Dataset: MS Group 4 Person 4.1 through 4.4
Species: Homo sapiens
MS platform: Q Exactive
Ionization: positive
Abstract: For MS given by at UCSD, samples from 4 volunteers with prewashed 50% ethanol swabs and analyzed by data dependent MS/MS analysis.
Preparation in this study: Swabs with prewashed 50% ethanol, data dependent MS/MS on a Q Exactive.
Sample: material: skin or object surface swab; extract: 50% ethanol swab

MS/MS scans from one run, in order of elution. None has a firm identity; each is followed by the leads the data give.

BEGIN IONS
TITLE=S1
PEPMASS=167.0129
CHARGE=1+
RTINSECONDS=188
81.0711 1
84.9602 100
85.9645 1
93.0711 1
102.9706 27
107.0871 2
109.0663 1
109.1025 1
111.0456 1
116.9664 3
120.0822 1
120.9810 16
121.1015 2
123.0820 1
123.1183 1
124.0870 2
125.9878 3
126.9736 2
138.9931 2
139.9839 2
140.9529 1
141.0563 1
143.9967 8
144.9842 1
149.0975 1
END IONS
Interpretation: Likely inorganic or metal-containing ion. Estimated probability 0.80.

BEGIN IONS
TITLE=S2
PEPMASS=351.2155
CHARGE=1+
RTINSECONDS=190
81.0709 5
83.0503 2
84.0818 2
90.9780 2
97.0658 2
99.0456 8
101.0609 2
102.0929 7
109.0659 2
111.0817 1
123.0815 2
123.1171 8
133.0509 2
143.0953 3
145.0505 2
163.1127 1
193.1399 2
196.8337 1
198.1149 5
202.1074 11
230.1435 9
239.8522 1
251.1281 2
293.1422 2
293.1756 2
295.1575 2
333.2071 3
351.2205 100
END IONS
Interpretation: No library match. Formula: undetermined. By mass alone: 133.0509 C6H5N4+, 123.1171 C9H15+.

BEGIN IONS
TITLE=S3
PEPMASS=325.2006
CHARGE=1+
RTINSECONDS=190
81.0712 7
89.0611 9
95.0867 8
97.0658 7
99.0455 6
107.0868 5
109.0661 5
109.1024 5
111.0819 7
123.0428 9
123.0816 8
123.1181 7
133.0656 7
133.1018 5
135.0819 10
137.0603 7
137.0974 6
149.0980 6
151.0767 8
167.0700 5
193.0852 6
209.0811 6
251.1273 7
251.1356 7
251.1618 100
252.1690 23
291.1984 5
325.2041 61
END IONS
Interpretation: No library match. Formula: undetermined. By mass alone: 137.0603 C8H9O2+, 133.1018 C10H13+.

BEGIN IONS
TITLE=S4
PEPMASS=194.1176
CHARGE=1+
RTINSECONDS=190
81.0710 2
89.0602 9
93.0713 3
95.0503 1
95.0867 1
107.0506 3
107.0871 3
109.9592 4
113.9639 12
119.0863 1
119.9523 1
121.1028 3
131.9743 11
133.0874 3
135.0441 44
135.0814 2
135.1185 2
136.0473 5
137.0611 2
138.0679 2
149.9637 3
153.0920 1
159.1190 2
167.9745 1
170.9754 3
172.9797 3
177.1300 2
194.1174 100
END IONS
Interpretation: The ion is C11H16NO2+. A better scan would help confirm this. Estimated probability 0.94.
Peaks: 194.1174 C11H16NO2+ precursor | 135.0441 C8H7O2+ loss of C3H9N | 81.0710 C6H9+

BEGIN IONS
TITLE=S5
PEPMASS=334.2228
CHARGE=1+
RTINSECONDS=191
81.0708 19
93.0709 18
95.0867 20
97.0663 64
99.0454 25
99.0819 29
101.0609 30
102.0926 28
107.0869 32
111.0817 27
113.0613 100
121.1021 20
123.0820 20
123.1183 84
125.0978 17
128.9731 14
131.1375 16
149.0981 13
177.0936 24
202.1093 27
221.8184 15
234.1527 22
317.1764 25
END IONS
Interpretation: Tentative composition C16H32NO6+. Another ion of the same compound would help confirm this.

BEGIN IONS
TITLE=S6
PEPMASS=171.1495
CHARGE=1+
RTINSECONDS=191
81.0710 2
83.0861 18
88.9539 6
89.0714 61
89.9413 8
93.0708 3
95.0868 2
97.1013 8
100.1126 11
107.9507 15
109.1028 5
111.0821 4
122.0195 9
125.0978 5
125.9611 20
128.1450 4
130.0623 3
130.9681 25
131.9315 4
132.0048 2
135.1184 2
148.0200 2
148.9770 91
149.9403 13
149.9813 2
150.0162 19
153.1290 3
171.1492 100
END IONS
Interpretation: Tentative composition C9H19N2O+.

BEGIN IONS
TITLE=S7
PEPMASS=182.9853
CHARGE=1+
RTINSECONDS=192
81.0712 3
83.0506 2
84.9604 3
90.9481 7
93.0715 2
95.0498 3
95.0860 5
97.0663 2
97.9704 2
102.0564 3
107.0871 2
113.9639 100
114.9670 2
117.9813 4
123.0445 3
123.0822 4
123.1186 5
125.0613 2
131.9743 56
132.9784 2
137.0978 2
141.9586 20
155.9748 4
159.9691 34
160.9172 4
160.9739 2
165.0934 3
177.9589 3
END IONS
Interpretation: Likely inorganic or metal-containing ion. A better scan would help confirm this. Estimated probability 0.78.

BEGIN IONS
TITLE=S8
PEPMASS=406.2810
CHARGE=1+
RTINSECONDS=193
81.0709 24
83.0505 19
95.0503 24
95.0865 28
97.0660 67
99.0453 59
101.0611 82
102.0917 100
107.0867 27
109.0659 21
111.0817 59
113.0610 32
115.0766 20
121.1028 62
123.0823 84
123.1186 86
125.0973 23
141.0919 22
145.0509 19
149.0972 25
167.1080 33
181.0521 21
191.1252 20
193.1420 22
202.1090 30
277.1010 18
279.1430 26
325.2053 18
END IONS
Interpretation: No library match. Formula: undetermined. By mass alone: 141.0919 C8H13O2+, 102.0917 C5H12NO+.

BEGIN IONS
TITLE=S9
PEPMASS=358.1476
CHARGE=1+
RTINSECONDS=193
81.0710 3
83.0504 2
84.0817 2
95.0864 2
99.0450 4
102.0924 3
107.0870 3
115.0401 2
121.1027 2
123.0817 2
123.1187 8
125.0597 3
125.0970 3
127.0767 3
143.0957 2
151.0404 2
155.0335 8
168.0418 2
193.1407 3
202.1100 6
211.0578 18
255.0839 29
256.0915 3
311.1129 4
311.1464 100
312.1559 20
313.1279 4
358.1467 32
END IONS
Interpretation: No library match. Tentative formulas, best first: C20H24NO3S+ (53% of fragment height); C14H25NNaO8+ (56% of fragment height).

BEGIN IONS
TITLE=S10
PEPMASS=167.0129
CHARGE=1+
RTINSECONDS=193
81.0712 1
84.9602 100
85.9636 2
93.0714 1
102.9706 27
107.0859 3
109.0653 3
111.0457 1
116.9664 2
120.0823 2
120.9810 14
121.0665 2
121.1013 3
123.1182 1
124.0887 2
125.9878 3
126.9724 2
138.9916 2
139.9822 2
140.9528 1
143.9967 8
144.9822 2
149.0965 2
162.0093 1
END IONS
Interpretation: Likely inorganic or metal-containing ion. Estimated probability 0.80.

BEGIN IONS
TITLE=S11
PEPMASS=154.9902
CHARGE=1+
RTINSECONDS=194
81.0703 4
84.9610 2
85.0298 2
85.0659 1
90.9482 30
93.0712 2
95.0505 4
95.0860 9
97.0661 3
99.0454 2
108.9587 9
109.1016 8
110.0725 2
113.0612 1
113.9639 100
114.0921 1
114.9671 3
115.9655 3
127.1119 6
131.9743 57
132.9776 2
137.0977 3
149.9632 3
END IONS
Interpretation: Probably not a sample metabolite as such: iron adduct ion, FeC4H7N2O+. Estimated probability 0.92.

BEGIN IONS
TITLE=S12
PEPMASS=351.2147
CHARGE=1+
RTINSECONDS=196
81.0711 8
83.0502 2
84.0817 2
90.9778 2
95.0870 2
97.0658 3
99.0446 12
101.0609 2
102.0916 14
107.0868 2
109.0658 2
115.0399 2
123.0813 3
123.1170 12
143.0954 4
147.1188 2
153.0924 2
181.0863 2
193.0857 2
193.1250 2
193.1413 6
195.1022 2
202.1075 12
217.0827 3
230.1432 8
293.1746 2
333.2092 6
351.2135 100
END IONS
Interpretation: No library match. Formula: undetermined. By mass alone: 123.1170 C9H15+, 123.0813 C8H11O+, 115.0399 C5H7O3+, 102.0916 C5H12NO+, 99.0446 C5H7O2+.

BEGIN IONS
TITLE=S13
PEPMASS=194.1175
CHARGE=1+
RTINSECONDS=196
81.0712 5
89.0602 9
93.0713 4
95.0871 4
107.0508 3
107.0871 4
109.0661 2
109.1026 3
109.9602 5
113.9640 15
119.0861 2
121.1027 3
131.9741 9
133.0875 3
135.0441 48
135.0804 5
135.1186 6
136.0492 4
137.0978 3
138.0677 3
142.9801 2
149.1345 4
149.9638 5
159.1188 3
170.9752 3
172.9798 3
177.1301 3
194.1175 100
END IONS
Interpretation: The ion is C11H16NO2+. A better scan would help confirm this. Estimated probability 0.98.
Peaks: 194.1175 C11H16NO2+ precursor | 135.0804 C9H11O+ loss of C2H5NO | 135.0441 C8H7O2+ loss of C3H9N | 119.0861 C9H11+ loss of C2H5NO2

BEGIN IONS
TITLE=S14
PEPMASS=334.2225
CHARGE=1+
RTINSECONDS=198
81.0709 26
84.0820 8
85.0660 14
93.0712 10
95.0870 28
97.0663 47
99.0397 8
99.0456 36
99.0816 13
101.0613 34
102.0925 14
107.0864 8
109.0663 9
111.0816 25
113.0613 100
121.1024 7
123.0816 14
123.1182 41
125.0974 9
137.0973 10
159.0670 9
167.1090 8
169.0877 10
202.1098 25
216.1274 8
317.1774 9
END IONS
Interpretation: Tentative composition C16H32NO6+. Another ion of the same compound would help confirm this.

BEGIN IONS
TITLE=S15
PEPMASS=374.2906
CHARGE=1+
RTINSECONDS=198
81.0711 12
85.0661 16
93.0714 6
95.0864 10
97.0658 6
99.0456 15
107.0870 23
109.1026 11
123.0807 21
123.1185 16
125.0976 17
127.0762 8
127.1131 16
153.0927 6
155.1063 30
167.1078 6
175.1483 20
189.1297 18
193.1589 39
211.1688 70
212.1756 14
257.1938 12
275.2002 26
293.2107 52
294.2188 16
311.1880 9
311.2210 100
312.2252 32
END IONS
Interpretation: The ion is C20H40NO5+. A better scan would help confirm this.

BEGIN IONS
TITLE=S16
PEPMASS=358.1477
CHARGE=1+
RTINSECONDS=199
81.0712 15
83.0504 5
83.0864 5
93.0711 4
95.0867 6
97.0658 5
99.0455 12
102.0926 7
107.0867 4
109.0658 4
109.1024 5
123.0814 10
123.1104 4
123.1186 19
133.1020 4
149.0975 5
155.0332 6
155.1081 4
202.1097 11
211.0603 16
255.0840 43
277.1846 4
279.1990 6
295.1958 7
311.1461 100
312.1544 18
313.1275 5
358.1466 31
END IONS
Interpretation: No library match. Tentative formulas, best first: C20H24NO3S+ (38% of fragment height). By mass alone: 123.0814 C8H11O+.

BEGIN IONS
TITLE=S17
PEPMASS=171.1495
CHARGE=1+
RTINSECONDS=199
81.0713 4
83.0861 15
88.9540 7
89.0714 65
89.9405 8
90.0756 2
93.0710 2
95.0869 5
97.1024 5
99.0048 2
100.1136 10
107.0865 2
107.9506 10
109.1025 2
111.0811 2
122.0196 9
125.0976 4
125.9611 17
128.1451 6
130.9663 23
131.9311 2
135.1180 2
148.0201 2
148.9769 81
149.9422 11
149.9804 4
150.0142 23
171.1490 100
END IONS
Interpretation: Tentative composition C9H19N2O+.

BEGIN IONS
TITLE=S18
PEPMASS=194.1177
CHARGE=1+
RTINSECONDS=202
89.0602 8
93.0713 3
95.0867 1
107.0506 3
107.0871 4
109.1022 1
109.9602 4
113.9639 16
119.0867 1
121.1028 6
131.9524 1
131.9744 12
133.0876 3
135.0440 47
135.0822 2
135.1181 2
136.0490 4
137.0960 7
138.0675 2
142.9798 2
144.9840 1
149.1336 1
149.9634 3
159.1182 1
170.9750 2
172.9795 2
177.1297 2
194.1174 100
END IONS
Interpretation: The ion is C11H16NO2+. A better scan would help confirm this. Estimated probability 0.98.
Peaks: 194.1174 C11H16NO2+ precursor | 137.0960 C9H13O+ loss of C2H3NO | 135.1181 C10H15+ loss of CHNO2 | 135.0440 C8H7O2+ loss of C3H9N

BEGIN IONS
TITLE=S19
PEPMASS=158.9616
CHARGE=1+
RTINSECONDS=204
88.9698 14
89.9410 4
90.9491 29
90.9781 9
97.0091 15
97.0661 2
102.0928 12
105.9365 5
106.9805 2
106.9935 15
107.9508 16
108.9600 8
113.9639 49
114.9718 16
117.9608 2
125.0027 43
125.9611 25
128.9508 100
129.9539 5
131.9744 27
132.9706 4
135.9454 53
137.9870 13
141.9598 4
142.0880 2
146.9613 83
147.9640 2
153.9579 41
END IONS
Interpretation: Likely inorganic or metal-containing ion. Estimated probability 0.80.
